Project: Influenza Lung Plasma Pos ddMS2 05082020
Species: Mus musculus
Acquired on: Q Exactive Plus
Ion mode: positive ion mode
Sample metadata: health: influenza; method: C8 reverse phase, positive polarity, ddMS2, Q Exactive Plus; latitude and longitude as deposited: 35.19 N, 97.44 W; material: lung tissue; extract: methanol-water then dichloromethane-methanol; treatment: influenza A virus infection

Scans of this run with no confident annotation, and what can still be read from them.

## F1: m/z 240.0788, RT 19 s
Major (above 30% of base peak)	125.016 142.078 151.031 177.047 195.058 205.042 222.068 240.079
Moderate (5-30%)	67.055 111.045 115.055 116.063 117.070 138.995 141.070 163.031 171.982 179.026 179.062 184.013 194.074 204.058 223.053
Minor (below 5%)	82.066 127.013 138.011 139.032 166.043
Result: Mass differences fit NH3 to 223.053, H2O + NH3 to 205.042, CH3NO to 195.058. Main product ions: 151.031 C9H8Cl+, 125.016 C7H6Cl+. [M+H]+ of C12H14ClNO2, probably Hydroxynorketamine, NC1(c2ccccc2Cl)CCCC(O)C1=O. Class: Benzene and substituted derivatives.
Candidates for C12H14ClNO2 [M+H]+, with the chance of each: 72% Hydroxynorketamine, NC1(c2ccccc2Cl)CCCC(O)C1=O; 5% 2-amino-2-(2-chlorophenyl)-5-hydroxycyclohexan-1-one, NC1(c2ccccc2Cl)CCC(O)CC1=O; 23% something else

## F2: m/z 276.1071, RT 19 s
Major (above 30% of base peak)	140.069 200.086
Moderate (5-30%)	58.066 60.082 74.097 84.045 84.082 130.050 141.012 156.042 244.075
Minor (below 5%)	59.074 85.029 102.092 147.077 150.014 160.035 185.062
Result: Fragments with one fitting formula: 130.050 C5H8NO3+, 84.045 C4H6NO+, 74.097 C4H12N+.

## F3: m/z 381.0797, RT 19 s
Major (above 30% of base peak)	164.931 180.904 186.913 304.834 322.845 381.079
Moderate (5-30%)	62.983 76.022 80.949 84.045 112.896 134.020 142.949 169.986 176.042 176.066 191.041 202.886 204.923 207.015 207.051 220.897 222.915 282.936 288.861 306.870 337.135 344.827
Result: Reads as inorganic or metal-containing ion.

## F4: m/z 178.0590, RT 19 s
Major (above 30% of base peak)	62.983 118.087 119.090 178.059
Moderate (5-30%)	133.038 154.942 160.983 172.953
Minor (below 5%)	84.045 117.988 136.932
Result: Mass differences fit CH3NO to 133.038. Peaks explained: 133.038 C5H6N2NaO+, 84.045 C4H6NO+. Ion formula C6H9N3NaO2+; adduct and structure open. Some main peaks are unassigned, so the spectrum may be mixed.

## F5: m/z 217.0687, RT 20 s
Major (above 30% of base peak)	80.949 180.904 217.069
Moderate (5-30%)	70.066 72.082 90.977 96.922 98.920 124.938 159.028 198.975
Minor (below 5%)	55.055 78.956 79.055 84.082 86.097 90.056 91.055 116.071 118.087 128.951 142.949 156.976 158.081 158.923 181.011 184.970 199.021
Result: Reads as inorganic or metal-containing ion. This scan alone may not settle the call.

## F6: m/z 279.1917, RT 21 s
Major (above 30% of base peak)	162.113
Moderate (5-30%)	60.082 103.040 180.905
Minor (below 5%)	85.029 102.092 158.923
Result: Ion formula probably C12H27N2O5+. Another ion of the same compound would help confirm this.

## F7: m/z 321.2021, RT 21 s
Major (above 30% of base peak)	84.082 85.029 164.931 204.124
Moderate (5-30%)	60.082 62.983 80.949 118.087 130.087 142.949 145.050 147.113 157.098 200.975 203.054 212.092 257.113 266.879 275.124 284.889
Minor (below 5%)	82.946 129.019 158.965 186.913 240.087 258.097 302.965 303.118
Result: Fragments with one fitting formula: 147.113 C6H15N2O2+, 85.029 C4H5O2+, 84.082 C5H10N+.

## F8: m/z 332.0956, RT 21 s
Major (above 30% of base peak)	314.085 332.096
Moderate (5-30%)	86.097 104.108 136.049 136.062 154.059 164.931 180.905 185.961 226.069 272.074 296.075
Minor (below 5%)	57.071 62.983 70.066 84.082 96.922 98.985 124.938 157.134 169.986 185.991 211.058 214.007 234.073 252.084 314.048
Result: Main product ions: 314.085 C11H17NNaO8+, 136.062 C4H10NO4+, 104.108 C5H14NO+, 86.097 C5H12N+. [M+Na]+ of C11H19NO9; probably N-acetylneuraminate, CC(=O)NC1C(O)CC(O)(C(=O)O)OC1C(O)C(O)CO or a near isomer. Class: Organooxygen compounds.
Candidates for C11H19NO9 [M+Na]+, with the chance of each: 30% N-acetylneuraminate, CC(=O)NC1C(O)CC(O)(C(=O)O)OC1C(O)C(O)CO; 11% CC(=O)N(O)C1C(O)CC(O)(C(=O)O)OC1CC(O)CO; 9% CC(=O)NC1CC(O)(C(=O)O)OC(C(O)C(O)CO)C1O; 8% CC(=O)NC(O)(CC(=O)C(=O)O)CC(O)C(O)C(O)CO; 42% something else

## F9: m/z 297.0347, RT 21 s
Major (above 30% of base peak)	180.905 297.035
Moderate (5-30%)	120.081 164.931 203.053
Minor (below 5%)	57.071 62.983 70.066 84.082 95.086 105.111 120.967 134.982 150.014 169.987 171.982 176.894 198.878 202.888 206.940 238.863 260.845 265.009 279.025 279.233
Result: Fragments with one fitting formula: 84.082 C5H10N+, 70.066 C4H8N+.

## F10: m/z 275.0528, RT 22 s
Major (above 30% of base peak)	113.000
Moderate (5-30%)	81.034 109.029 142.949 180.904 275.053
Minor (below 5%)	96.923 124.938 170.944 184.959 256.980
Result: Mass differences fit C6H10O5 to 113.000. Fragment formulas: 113.000 CH6O4P+, 81.034 C5H5O+. Tentatively COP(=O)(O)OC1C(O)C(O)C(O)C(O)C1O (C7H15O9P, [M+H]+).
Candidates for C7H15O9P [M+H]+, with the chance of each: 69% COP(=O)(O)OC1C(O)C(O)C(O)C(O)C1O; 31% something else

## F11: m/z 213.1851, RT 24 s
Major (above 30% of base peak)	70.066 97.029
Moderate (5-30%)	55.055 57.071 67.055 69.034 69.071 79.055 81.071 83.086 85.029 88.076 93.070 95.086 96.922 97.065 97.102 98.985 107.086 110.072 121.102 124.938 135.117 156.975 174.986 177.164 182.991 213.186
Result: Fragments with one fitting formula: 81.071 C6H9+, 69.071 C5H9+, 55.055 C4H7+.

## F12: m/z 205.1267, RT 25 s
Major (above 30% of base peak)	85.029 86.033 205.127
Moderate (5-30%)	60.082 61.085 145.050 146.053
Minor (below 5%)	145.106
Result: Mass differences fit C3H9N to 146.053. Ion formula C9H18NO4+; adduct and structure open. Class: Carboxylic acids and derivatives. The selected precursor is its M+1 isotope peak.

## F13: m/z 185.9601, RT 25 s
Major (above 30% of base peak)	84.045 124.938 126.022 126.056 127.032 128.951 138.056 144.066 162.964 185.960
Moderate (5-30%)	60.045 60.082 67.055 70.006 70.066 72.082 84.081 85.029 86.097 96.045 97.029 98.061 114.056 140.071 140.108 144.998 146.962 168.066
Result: Unknown.

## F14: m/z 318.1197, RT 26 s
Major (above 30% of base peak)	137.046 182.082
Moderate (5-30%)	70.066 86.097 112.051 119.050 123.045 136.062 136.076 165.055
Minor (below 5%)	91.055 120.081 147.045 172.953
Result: Ion formula probably C13H20NO8+. Possibly formed in the source.

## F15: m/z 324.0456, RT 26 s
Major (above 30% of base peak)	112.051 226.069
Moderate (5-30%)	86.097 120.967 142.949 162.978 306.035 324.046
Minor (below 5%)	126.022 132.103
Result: Mass differences fit H3PO4 to 226.069. Fragments: 306.035 C8H14NNaO8P+, 226.069 C8H13NNaO5+, 162.978 C2H5NaO5P+, 132.103 C6H14NO2+, 86.097 C5H12N+. Tentatively N-Acetyl-D-Glucosamine 6-Phosphate, CC(=O)NC1C(O)OC(COP(=O)(O)O)C(O)C1O (C8H16NO9P, [M+Na]+).
Candidates for C8H16NO9P [M+Na]+, with the chance of each: 51% N-Acetyl-D-Glucosamine 6-Phosphate, CC(=O)NC1C(O)OC(COP(=O)(O)O)C(O)C1O; 49% something else
